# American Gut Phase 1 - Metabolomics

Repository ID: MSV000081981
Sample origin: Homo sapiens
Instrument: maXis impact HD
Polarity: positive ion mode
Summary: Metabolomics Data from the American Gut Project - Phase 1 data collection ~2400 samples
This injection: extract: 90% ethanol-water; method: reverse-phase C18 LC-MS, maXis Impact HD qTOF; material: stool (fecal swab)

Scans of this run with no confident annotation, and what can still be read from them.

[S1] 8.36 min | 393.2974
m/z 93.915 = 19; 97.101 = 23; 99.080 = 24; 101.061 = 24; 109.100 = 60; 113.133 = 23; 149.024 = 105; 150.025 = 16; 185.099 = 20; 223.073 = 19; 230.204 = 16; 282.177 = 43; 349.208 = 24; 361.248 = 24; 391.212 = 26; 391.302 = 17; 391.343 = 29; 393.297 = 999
Ion formula probably C22H42NaO4+.

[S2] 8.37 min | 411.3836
m/z 109.101 = 999 = C8H13+; 110.106 = 146; 112.118 = 50; 127.111 = 334 = C8H15O+; 137.135 = 65; 261.260 = 48; 267.266 = 115; 277.107 = 78; 294.127 = 50; 349.196 = 78; 357.342 = 53; 393.190 = 63; 393.308 = 60; 393.378 = 223; 401.210 = 65; 409.237 = 120; 409.342 = 48; 411.386 = 100 = C26H51O3+ (precursor)
Composition C26H51O3+; not identified further. This scan alone may not settle the call. (p = 0.94)

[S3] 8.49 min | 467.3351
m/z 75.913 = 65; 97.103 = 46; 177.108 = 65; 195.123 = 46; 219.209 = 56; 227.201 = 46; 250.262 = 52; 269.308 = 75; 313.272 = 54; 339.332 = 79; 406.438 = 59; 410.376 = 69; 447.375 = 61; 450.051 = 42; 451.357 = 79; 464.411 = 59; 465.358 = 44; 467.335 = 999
Ion formula probably C25H48NaO6+. This ion alone may not settle the call.

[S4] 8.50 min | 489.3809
m/z 89.061 = 47; 99.115 = 27; 113.133 = 23; 117.083 = 25; 133.087 = 47; 142.941 = 29; 177.113 = 38; 197.228 = 23; 205.111 = 23; 229.989 = 30; 237.216 = 31; 239.150 = 25; 311.295 = 999 = C20H39O2+; 312.298 = 212; 313.299 = 56; 433.333 = 27; 462.376 = 23; 487.317 = 38
Ion formula probably C27H53O7+. This scan alone may not settle the call. (p = 0.89)

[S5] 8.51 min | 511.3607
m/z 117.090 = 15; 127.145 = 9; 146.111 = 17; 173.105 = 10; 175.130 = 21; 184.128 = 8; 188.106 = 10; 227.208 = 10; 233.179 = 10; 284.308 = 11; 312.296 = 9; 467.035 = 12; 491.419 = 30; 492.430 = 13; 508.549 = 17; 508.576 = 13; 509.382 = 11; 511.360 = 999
Ion formula probably C27H52NaO7+. This ion alone may not settle the call.

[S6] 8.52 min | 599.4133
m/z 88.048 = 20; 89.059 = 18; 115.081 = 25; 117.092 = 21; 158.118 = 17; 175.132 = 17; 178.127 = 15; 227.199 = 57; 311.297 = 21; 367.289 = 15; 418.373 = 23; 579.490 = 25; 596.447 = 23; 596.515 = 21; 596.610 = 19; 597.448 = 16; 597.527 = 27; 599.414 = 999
Ion formula probably C33H59O9+. This scan alone may not settle the call.

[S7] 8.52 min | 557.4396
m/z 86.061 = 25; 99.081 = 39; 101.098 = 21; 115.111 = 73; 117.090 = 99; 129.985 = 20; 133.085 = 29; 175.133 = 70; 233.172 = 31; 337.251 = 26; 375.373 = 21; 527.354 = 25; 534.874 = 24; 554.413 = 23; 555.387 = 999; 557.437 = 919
Ion formula probably C30H62NaO7+. This ion alone may not settle the call.

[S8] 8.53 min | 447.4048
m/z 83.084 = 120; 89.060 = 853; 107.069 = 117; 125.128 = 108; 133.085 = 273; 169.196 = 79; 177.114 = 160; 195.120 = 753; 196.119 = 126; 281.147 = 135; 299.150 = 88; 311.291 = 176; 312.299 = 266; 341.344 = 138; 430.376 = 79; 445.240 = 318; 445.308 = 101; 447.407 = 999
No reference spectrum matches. No formula scored well. Fragments with one fitting formula: 107.069 C4H11O3+, 89.060 C4H9O2+, 83.084 C6H11+. Possible markers: 89.060 (polyethylene glycol unit).

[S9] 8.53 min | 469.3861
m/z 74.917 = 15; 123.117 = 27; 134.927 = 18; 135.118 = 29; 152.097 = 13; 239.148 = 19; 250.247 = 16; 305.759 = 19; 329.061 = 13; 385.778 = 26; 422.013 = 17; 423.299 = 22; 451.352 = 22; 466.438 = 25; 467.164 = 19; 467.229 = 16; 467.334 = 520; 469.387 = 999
Ion formula probably C26H54NaO5+. This ion alone may not settle the call.

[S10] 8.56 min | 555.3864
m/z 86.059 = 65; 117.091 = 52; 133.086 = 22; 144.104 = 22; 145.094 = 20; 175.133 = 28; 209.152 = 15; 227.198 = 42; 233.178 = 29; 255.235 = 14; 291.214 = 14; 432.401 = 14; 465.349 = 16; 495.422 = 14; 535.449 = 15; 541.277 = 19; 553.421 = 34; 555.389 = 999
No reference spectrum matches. No formula scored well. Fragments with one fitting formula: 117.091 C6H13O2+.

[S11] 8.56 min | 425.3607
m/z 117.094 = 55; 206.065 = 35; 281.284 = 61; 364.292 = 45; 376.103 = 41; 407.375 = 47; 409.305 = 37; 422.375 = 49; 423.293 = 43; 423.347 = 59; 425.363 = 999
Ion formula probably C26H49O4+. This scan alone may not settle the call.

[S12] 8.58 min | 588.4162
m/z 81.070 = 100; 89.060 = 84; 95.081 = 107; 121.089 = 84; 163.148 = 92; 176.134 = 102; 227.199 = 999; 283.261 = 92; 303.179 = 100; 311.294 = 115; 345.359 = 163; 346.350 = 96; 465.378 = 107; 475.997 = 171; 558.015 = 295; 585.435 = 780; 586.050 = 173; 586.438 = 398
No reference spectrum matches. No formula scored well. Fragments with one fitting formula: 163.148 C12H19+, 89.060 C4H9O2+, 81.070 C6H9+.

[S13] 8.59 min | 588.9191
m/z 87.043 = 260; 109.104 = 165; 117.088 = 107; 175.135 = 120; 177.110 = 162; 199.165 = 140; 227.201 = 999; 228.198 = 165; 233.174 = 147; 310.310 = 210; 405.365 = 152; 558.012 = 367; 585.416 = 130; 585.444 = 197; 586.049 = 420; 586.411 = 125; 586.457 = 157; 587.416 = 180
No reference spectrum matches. No formula scored well. Fragments with one fitting formula: 87.043 C4H7O2+.

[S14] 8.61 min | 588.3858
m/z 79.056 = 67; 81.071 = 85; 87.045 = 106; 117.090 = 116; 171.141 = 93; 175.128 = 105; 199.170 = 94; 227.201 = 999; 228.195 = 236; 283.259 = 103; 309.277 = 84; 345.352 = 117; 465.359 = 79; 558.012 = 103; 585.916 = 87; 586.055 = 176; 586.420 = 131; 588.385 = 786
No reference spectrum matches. No formula scored well. Fragments with one fitting formula: 87.045 C4H7O2+.

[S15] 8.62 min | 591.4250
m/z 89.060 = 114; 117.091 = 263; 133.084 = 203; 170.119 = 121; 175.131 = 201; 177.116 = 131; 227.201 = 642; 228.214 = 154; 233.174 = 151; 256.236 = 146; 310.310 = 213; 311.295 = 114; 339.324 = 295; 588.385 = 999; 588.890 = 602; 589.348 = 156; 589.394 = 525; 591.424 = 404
Ion formula probably C35H59O7+. Much of the strong signal is not assigned to this ion.

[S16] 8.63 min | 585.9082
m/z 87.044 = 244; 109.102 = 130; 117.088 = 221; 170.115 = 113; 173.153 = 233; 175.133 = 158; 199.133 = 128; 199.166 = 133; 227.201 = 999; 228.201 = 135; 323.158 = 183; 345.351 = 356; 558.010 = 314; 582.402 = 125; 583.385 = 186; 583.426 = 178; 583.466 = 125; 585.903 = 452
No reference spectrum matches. No formula scored well. Fragments with one fitting formula: 109.102 C8H13+, 87.044 C4H7O2+.

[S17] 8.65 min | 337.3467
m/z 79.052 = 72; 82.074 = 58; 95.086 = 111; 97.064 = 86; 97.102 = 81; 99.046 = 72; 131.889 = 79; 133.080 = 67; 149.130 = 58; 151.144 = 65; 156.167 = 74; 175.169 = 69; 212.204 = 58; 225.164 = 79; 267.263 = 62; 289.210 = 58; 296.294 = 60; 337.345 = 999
Ion formula probably C23H45O+. This scan alone may not settle the call.

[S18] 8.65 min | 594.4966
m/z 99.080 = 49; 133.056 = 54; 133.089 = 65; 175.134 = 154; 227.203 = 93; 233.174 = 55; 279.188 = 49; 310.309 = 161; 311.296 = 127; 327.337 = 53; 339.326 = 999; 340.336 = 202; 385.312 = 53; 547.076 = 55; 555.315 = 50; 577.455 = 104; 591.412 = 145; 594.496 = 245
Ion formula probably C32H68NO8+. This ion alone may not settle the call. Much of the strong signal is not assigned to this ion.

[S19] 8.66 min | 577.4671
m/z 86.058 = 144; 87.063 = 35; 115.074 = 36; 117.052 = 81; 117.091 = 95 = C6H13O2+; 133.084 = 78; 157.122 = 45 = C9H17O2+; 175.131 = 58 = C9H19O3+; 181.089 = 41; 216.175 = 36; 227.200 = 378 = C14H27O2+; 283.300 = 46 = C19H39O+; 326.745 = 37; 337.719 = 38; 339.325 = 999 = C22H43O2+; 340.331 = 388; 575.379 = 206; 577.465 = 77 = C32H65O8+ (precursor)
Ion formula probably C32H65O8+. This scan alone may not settle the call. (p = 0.79)

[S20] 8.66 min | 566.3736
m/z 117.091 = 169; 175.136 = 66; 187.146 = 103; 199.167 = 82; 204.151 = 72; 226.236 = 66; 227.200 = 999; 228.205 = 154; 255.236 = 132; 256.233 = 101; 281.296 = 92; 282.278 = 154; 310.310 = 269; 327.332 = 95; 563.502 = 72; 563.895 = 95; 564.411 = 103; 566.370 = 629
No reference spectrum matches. No formula scored well. Fragments with one fitting formula: 117.091 C6H13O2+.

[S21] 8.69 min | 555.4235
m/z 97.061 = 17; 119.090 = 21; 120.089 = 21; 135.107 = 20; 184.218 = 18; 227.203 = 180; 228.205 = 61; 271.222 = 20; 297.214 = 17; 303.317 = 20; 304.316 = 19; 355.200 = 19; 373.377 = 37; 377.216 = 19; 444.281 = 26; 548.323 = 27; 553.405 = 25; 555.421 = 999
Ion formula probably C30H60NaO7+.

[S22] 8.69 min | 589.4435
m/z 115.111 = 633 = C7H15O+; 117.091 = 999 = C6H13O2+; 137.109 = 134; 173.155 = 717; 174.157 = 185; 175.133 = 611 = C9H19O3+; 199.169 = 380 = C12H23O2+; 227.199 = 499 = C14H27O2+; 228.205 = 179; 233.178 = 213; 234.180 = 170; 291.215 = 195 = C15H31O5+; 310.306 = 138; 311.294 = 167 = C20H39O2+; 558.014 = 124; 586.040 = 223; 586.396 = 134; 587.413 = 195
Ion formula probably C36H61O6+. This scan alone may not settle the call. (p = 0.82)

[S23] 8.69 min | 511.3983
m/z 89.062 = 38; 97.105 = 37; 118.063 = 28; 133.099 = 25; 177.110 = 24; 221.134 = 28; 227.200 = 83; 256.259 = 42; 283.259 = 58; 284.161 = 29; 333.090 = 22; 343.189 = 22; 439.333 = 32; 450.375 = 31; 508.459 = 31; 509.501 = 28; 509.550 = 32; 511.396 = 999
Ion formula probably C28H56NaO6+. This scan alone may not settle the call.

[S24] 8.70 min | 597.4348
m/z 81.031 = 6 = C3H6NaO+; 87.044 = 7 = C4H7O2+; 101.100 = 5; 115.112 = 10 = C7H15O+; 173.154 = 12 = C10H21O2+; 227.199 = 5 = C14H27O2+; 339.331 = 9; 577.471 = 8; 594.501 = 5; 597.435 = 999 = C32H62NaO8+ (precursor)
Ion formula probably C32H62NaO8+. This ion alone may not settle the call. (p = 0.75)

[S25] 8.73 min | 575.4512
m/z 86.060 = 70; 87.044 = 24; 117.092 = 36; 171.137 = 429 = C10H19O2+; 172.141 = 33; 173.150 = 21; 199.169 = 999 = C12H23O2+; 200.173 = 103; 201.176 = 33; 227.200 = 863 = C14H27O2+; 228.204 = 187; 233.173 = 27; 255.231 = 526 = C16H31O2+; 256.231 = 54; 311.296 = 29; 572.041 = 29; 573.371 = 31; 573.436 = 20
Tentatively CCCCCCCCCCCC(=O)OCCOCCOCCOCCOCCOC(=O)CCCCCCCCC or a related isomer (C32H62O8, [M+H]+). (p = 0.70).
Possible structures for C32H62O8 [M+H]+ (probability): CCCCCCCCCCCC(=O)OCCOCCOCCOCCOCCOC(=O)CCCCCCCCC 0.70; none of these 0.30
